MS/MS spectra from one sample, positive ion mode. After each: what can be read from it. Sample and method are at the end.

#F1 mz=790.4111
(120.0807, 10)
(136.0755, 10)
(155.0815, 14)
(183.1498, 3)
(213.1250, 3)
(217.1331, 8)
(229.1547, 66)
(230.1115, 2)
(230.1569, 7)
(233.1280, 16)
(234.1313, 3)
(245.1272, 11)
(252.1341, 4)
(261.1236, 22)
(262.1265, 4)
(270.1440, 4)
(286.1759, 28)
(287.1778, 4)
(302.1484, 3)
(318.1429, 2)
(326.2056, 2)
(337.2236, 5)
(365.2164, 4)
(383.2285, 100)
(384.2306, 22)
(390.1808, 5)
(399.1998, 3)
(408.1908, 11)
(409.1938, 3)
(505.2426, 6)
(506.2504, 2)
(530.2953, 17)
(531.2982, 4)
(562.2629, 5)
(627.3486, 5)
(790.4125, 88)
[M+H]+ of C41H55N7O9; probably CCC(C)C(NC(=O)C1CCCN1C(=O)CNC(=O)C1CCCN1C(=O)C(Cc1ccccc1)NC(=O)C1CCCN1C(=O)C(N)Cc1ccc(O)cc1)C(=O)O or a near isomer. (p = 0.72). RT 234 s.
Chance of each structure for C41H55N7O9 [M+H]+: CCC(C)C(NC(=O)C1CCCN1C(=O)CNC(=O)C1CCCN1C(=O)C(Cc1ccccc1)NC(=O)C1CCCN1C(=O)C(N)Cc1ccc(O)cc1)C(=O)O (0.72); not listed (0.28)

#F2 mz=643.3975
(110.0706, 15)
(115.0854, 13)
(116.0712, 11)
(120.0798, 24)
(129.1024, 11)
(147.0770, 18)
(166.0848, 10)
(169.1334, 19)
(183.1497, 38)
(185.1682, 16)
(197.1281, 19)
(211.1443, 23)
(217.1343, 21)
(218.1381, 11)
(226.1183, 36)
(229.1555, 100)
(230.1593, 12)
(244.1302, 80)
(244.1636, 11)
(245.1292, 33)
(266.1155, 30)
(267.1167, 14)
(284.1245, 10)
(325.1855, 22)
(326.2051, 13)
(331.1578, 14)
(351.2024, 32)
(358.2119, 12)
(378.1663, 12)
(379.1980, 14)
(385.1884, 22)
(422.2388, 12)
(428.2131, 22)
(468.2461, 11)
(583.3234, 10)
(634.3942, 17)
By mass alone: 116.0712 C5H10NO2+, 115.0854 C5H11N2O+. RT 243 s.

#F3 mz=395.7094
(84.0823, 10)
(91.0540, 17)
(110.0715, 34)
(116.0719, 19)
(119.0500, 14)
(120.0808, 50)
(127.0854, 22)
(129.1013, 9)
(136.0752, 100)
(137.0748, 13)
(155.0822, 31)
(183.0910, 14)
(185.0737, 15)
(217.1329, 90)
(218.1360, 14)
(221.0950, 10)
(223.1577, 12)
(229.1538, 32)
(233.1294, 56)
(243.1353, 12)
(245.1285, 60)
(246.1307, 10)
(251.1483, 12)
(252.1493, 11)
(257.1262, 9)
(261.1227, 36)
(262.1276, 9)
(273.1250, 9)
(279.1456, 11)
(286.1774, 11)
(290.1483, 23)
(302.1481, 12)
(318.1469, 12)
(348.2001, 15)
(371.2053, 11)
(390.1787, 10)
By mass alone: 116.0719 C5H10NO2+, 84.0823 C5H10N+. RT 236 s.

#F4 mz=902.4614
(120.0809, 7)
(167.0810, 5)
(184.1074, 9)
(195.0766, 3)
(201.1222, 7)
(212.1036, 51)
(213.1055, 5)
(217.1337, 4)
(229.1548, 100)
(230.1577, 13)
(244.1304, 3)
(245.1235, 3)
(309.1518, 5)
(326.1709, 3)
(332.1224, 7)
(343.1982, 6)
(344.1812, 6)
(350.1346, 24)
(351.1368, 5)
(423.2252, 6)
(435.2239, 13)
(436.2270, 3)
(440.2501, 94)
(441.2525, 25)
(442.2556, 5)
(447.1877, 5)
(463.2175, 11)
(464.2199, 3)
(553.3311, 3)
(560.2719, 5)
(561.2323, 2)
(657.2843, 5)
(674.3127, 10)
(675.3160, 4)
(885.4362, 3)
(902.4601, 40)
Tentatively CCC(C)C(NC(=O)C1CCCN1C(=O)C(CC(N)=O)NC(=O)C1CCCN1C(=O)C(NC(=O)C(CC(=O)O)NC(=O)C(CO)NC(=O)C(N)Cc1ccccc1)C(C)CC)C(=O)O or a related isomer (C42H63N9O13, [M+H]+). (p = 0.51). RT 219 s.
Chance of each structure for C42H63N9O13 [M+H]+: CCC(C)C(NC(=O)C1CCCN1C(=O)C(CC(N)=O)NC(=O)C1CCCN1C(=O)C(NC(=O)C(CC(=O)O)NC(=O)C(CO)NC(=O)C(N)Cc1ccccc1)C(C)CC)C(=O)O (0.28); not listed (0.72)

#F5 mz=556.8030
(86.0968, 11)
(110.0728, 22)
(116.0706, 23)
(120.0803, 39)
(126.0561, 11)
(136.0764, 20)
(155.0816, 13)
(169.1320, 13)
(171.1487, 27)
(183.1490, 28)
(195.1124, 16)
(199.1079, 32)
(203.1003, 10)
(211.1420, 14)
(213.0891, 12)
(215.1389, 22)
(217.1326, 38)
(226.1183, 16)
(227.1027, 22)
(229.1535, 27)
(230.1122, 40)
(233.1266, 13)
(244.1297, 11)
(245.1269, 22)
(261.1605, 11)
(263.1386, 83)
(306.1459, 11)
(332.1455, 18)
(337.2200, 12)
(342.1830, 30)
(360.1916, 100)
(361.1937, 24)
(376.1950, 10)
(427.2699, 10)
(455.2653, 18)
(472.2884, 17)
By mass alone: 116.0706 C5H10NO2+, 86.0968 C5H12N+. RT 229 s.

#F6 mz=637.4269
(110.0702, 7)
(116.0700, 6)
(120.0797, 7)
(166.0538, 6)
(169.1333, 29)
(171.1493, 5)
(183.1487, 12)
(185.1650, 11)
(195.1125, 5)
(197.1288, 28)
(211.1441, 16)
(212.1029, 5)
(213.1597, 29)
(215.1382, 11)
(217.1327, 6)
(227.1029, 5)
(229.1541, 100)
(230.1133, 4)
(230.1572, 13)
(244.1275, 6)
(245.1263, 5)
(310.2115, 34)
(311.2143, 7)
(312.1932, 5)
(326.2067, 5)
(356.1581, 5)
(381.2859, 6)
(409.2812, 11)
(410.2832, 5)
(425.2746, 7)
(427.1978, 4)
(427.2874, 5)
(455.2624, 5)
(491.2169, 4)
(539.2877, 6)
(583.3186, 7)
Main product ions: 229.1541 C11H21N2O3+, 169.1333 C9H17N2O+. C32H57N6O7+; most likely C32H56N6O7 as [M+H]+. No structure assigned. (p = 0.83). RT 235 s.

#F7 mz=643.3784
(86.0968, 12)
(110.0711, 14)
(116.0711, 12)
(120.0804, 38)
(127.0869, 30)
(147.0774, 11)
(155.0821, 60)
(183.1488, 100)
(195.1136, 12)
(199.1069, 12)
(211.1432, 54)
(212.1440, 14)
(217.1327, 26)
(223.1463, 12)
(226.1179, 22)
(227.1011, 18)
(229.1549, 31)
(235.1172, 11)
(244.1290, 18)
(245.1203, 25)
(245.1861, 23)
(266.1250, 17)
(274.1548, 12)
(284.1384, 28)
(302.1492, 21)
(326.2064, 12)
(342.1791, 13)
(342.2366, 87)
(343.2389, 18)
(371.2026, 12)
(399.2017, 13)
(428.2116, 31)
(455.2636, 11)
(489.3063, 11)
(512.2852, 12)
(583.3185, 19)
C33H51N6O7+; most likely C33H50N6O7 as [M+H]+. No structure assigned. This scan alone may not settle the call. (p = 0.83). RT 250 s.

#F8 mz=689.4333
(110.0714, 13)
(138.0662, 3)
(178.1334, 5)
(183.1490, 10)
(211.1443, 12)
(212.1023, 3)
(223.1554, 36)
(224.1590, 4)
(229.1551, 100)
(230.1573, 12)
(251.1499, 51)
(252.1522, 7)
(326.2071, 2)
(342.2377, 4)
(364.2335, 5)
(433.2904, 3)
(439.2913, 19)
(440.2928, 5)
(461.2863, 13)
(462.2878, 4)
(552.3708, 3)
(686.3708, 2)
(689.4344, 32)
Assigned ions: 229.1551 C11H21N2O3+, 211.1443 C11H19N2O2+, 110.0714 C5H8N3+. C34H57N8O7+; most likely C34H56N8O7 as [M+H]+. No structure assigned. (p = 0.97). RT 230 s.
Chance of each structure for C34H56N8O7 [M+H]+: CC(C)CC(NC(=O)C1CCCN1C(=O)C(CC(C)C)NC(=O)C1CCCN1C(=O)C(CC(C)C)NC(=O)C(N)Cc1cnc[nH]1)C(=O)O (0.28); not listed (0.72)

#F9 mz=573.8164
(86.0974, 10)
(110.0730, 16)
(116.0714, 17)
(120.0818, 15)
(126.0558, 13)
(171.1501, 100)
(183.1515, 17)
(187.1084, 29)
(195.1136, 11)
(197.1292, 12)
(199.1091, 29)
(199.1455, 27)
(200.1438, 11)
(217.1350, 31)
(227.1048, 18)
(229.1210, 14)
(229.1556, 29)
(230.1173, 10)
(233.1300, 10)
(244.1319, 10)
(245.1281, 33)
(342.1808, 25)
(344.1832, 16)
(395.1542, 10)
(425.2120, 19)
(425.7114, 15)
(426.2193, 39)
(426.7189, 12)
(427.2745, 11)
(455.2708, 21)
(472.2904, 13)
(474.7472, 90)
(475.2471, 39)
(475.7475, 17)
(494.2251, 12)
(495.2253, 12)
By mass alone: 116.0714 C5H10NO2+, 86.0974 C5H12N+. RT 245 s.

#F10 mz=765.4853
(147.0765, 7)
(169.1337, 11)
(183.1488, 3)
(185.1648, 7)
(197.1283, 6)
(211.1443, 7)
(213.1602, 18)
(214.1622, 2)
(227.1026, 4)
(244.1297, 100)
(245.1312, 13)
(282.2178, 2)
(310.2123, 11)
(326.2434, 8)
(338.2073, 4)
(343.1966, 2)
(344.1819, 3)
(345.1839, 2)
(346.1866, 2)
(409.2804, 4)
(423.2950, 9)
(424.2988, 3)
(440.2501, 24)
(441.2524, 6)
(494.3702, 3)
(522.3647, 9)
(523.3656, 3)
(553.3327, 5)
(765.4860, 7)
C37H65N8O9+; most likely C37H64N8O9 as [M+H]+. No structure assigned. (p = 0.76). RT 219 s.

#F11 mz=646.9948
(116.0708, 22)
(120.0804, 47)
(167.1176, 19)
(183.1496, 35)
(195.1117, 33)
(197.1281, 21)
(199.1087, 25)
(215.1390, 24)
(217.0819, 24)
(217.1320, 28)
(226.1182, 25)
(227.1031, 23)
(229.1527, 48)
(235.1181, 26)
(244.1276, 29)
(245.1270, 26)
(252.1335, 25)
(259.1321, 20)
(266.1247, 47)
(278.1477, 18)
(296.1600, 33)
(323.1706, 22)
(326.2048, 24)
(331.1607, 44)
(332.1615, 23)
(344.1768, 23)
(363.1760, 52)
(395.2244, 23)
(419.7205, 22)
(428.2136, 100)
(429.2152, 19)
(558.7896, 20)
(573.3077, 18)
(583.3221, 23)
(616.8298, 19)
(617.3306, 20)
By mass alone: 116.0708 C5H10NO2+. RT 253 s.

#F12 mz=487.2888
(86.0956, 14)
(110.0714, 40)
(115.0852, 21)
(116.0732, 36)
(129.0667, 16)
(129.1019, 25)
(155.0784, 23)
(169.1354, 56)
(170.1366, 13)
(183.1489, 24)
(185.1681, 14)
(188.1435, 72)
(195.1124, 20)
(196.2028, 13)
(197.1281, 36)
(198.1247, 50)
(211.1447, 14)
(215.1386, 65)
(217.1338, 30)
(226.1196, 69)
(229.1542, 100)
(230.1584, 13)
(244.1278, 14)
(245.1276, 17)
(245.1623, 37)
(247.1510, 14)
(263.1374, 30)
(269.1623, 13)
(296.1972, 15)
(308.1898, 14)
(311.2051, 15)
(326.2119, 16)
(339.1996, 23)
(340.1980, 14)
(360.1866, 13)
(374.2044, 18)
C26H39N4O5+; most likely C26H38N4O5 as [M+H]+. No structure assigned. This scan alone may not settle the call. (p = 0.73). RT 253 s.

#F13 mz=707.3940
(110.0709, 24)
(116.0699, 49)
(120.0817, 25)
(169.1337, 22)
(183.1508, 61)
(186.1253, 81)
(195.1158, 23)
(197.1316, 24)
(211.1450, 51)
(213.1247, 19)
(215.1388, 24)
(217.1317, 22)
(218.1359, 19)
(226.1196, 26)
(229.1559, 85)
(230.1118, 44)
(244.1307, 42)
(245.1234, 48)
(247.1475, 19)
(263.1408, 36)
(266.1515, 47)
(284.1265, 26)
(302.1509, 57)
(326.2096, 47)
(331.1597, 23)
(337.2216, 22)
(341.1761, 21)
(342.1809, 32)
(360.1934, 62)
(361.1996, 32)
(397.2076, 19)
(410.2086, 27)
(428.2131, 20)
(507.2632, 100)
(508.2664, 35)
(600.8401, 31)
By mass alone: 116.0699 C5H10NO2+. RT 249 s.

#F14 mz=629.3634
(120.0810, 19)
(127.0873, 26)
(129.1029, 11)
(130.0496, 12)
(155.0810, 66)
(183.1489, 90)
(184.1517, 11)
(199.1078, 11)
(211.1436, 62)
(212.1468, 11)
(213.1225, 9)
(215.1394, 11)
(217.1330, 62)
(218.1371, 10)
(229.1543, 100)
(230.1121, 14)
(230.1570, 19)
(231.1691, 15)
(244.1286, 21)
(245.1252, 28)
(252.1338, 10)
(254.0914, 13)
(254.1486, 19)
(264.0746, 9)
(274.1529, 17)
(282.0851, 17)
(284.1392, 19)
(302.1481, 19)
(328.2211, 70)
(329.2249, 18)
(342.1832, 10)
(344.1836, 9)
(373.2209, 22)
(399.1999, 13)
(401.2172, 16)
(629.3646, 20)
Tentatively CCC(C)C(NC(=O)C1CCCN1C(=O)C(Cc1ccccc1)NC(=O)C1CCCN1C(=O)CN)C(=O)NC(C(=O)O)C(C)C or a related isomer (C32H48N6O7, [M+H]+). Class: Polypeptides. (p = 0.51). RT 235 s.
Chance of each structure for C32H48N6O7 [M+H]+: CCC(C)C(NC(=O)C1CCCN1C(=O)C(Cc1ccccc1)NC(=O)C1CCCN1C(=O)CN)C(=O)NC(C(=O)O)C(C)C (0.33); CC(C)CC(NC(=O)C1CCCN1C(=O)C(Cc1ccccc1)NC(=O)C1CCCN1C(=O)CN)C(=O)NC(C(=O)O)C(C)C (in silico) (0.04); not listed (0.63)

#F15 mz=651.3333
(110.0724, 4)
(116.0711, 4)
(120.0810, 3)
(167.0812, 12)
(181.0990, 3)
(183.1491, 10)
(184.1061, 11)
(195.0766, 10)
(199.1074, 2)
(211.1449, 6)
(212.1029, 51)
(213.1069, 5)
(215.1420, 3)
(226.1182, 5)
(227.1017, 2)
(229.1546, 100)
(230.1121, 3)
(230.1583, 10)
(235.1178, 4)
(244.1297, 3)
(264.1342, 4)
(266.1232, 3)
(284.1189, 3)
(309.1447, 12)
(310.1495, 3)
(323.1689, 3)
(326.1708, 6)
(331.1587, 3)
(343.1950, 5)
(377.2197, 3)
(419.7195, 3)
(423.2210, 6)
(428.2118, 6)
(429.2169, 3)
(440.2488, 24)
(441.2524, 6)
C30H47N6O10+; most likely C30H46N6O10 as [M+H]+. No structure assigned. This scan alone may not settle the call. (p = 0.86). RT 239 s.

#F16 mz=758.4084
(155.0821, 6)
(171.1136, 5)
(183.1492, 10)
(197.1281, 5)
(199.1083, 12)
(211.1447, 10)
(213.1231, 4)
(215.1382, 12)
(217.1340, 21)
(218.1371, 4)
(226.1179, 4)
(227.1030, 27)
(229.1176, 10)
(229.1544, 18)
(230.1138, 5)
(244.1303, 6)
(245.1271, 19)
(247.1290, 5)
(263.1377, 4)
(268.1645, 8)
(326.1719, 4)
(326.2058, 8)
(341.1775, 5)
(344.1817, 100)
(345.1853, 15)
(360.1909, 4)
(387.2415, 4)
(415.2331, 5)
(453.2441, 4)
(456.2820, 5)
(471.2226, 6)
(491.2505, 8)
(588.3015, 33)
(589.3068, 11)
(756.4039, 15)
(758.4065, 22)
Fragment formulas: 229.1544 C11H21N2O3+, 217.1340 C13H17N2O+, 215.1382 C10H19N2O3+. C37H56N7O10+; most likely C37H55N7O10 as [M+H]+. No structure assigned. Class: Carboxylic acids and derivatives. (p = 0.84). RT 227 s.
Chance of each structure for C37H55N7O10 [M+H]+: CC(NC(=O)C(N)C(C)C)C(=O)N1CCCC1C(=O)NC(Cc1ccccc1)C(=O)N1CCCC1C(=O)NC(CCC(=O)O)C(=O)NC(C(=O)O)C(C)C (in silico) (0.22); not listed (0.78)

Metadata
Source given for the study: environmental samples
MS platform: maXis
Study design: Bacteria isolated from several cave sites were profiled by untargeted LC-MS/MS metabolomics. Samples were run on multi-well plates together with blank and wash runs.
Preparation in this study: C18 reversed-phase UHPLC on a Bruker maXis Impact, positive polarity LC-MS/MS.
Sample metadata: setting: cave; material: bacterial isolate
Dataset: Cave Bacteria Metabolic Profiling
Repository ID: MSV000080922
